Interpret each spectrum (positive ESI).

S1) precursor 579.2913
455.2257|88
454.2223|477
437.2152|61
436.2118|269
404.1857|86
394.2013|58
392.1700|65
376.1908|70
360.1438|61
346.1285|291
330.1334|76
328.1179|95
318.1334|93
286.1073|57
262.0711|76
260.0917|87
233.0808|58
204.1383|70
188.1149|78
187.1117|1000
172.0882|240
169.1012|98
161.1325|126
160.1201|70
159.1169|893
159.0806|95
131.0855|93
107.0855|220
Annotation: Ion formula probably C29H43N2O10+. (p = 0.90). Eluted at 3.8 min.
Annotated peaks: 454.2223: C26H32NO6+ (C3H11NO4 lost); 436.2118: C26H30NO5+ (C3H13NO5 lost); 392.1700: C20H26NO7+ (C9H17NO3 lost); 360.1438: C19H22NO6+; 346.1285: C18H20NO6+; 330.1334: C18H20NO5+; 328.1179: C18H18NO5+; 318.1334: C17H20NO5+; 286.1073: C16H16NO4+; 262.0711: C13H12NO5+; 260.0917: C14H14NO4+; 233.0808: C13H13O4+; 204.1383: C13H18NO+; 187.1117: C13H15O+; 172.0882: C12H12O+•; 169.1012: C13H13+; 161.1325: C12H17+; 159.1169: C12H15+; 159.0806: C11H11O+; 131.0855: C10H11+; 107.0855: C8H11+

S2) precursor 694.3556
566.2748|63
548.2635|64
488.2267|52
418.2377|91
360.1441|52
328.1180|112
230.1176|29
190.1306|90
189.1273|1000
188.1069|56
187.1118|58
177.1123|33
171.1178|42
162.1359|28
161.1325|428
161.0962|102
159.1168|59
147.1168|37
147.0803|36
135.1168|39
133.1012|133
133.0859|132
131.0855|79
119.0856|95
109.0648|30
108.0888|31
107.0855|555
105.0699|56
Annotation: Fragments with one fitting formula: 161.1325 C12H17+, 159.1168 C12H15+, 133.1012 C10H13+, 131.0855 C10H11+, 119.0856 C9H11+, 107.0855 C8H11+, 105.0699 C8H9+. No confident formula. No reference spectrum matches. Eluted at 3.8 min.

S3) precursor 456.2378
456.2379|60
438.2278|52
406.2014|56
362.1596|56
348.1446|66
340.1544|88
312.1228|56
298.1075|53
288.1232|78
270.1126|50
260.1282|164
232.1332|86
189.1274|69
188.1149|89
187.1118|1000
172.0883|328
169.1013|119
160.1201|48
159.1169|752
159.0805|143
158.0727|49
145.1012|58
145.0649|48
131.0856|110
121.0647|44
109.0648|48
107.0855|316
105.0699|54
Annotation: Ion formula probably C26H34NO6+. This scan alone may not settle the call. (p = 0.73). Eluted at 3.8 min.
Annotated peaks: 456.2379: C26H34NO6+ (precursor); 438.2278: C26H32NO5+ (H2O lost); 406.2014: C25H28NO4+ (CH6O2 lost); 362.1596: C19H24NO6+ (C7H10 lost); 348.1446: C18H22NO6+ (C8H12 lost); 340.1544: C20H22NO4+ (C6H12O2 lost); 312.1228: C18H18NO4+ (C8H16O2 lost); 298.1075: C17H16NO4+ (C9H18O2 lost); 288.1232: C16H18NO4+ (C10H16O2 lost); 270.1126: C16H16NO3+ (C10H18O3 lost); 260.1282: C15H18NO3+ (C11H16O3 lost); 232.1332: C14H18NO2+; 189.1274: C13H17O+; 187.1118: C13H15O+; 172.0883: C12H12O+•; 169.1013: C13H13+; 159.1169: C12H15+; 159.0805: C11H11O+; 145.1012: C11H13+; 145.0649: C10H9O+; 131.0856: C10H11+; 121.0647: C8H9O+; 109.0648: C7H9O+; 107.0855: C8H11+; 105.0699: C8H9+

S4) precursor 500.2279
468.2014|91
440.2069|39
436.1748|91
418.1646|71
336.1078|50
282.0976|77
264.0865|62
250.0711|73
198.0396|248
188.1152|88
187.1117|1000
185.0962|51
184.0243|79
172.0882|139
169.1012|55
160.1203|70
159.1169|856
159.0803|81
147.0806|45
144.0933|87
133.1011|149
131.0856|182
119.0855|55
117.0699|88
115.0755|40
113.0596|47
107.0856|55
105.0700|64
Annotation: Tentative formulas, best first: C27H34NO8+ (score 0.78, explains 92%). Assuming C27H34NO8+: fragments: 468.2014 C26H30NO7+, 436.1748 C25H26NO6+, 418.1646 C25H24NO5+, 336.1078 C16H18NO7+, 282.0976 C13H16NO6+, 264.0865 C13H14NO5+, 250.0711 C12H12NO5+, 198.0396 C8H8NO5+, 187.1117 C13H15O+, 185.0962 C13H13O+, 184.0243 C7H6NO5+, 169.1012 C13H13+, 159.1169 C12H15+, 159.0803 C11H11O+, 147.0806 C10H11O+, 133.1011 C10H13+, 131.0856 C10H11+, 119.0855 C9H11+, 117.0699 C9H9+, 115.0755 C6H11O2+, 113.0596 C6H9O2+, 107.0856 C8H11+, 105.0700 C8H9+. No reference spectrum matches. Eluted at 3.8 min.

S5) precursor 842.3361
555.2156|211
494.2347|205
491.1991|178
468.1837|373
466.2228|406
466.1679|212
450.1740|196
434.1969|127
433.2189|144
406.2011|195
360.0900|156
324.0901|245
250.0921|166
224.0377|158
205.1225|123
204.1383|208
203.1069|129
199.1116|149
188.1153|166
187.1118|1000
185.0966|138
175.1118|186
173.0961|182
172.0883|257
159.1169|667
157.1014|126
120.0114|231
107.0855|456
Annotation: Fragments with one fitting formula: 159.1169 C12H15+, 157.1014 C12H13+, 107.0855 C8H11+. No confident formula. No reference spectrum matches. Eluted at 3.8 min.

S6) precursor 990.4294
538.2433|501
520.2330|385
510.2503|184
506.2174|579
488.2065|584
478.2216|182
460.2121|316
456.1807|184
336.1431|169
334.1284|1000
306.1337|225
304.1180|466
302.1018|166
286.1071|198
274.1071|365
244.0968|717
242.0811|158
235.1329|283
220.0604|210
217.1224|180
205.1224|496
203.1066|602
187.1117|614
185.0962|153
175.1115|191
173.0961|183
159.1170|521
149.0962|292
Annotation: Fragments with one fitting formula: 159.1170 C12H15+, 149.0962 C10H13O+. No confident formula. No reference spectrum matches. Eluted at 3.8 min.

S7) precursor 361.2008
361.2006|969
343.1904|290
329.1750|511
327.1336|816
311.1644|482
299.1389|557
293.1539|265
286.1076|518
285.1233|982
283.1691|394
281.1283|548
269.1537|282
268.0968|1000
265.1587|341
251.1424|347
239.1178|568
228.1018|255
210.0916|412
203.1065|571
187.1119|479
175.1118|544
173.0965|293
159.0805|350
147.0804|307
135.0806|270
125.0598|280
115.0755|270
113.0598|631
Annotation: Composition C21H29O5+; not identified further. (p = 0.91). Eluted at 3.8 min.
Annotated peaks: 361.2006: C21H29O5+ (precursor); 343.1904: C21H27O4+ (H2O lost); 329.1750: C20H25O4+ (CH4O lost); 311.1644: C20H23O3+ (CH6O2 lost); 293.1539: C20H21O2+ (CH8O3 lost); 283.1691: C19H23O2+ (C2H6O3 lost); 269.1537: C18H21O2+ (C3H8O3 lost); 265.1587: C19H21O+ (C2H8O4 lost); 251.1424: C18H19O+ (C3H10O4 lost); 203.1065: C13H15O2+ (C8H14O3 lost); 187.1119: C13H15O+ (C8H14O4 lost); 175.1118: C12H15O+ (C9H14O4 lost); 173.0965: C12H13O+ (C9H16O4 lost); 159.0805: C11H11O+; 147.0804: C10H11O+; 135.0806: C9H11O+; 125.0598: C7H9O2+; 115.0755: C6H11O2+; 113.0598: C6H9O2+

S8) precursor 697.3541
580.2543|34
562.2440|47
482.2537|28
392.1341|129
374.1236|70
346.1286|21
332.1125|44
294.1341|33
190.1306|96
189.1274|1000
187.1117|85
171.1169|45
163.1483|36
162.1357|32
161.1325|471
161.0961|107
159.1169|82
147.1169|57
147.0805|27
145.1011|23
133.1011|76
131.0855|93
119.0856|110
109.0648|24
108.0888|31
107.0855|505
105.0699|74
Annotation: Likely formula C34H52N2O13 ([M+H]+, ion C34H53N2O13+). (p = 0.84). Eluted at 3.8 min.
Annotated peaks: 392.1341: C19H22NO8+; 374.1236: C19H20NO7+; 332.1125: C17H18NO6+; 189.1274: C13H17O+; 187.1117: C13H15O+; 171.1169: C13H15+; 161.1325: C12H17+; 161.0961: C11H13O+; 159.1169: C12H15+; 147.1169: C11H15+; 133.1011: C10H13+; 131.0855: C10H11+; 119.0856: C9H11+; 107.0855: C8H11+; 105.0699: C8H9+

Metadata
Organism: Streptomyces sp.
Acquired on: Q Exactive
Time: 14 days
Method: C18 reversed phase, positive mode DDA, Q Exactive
Material: culture extract
Medium: ISP-2 agar
Extract: methanol
Title: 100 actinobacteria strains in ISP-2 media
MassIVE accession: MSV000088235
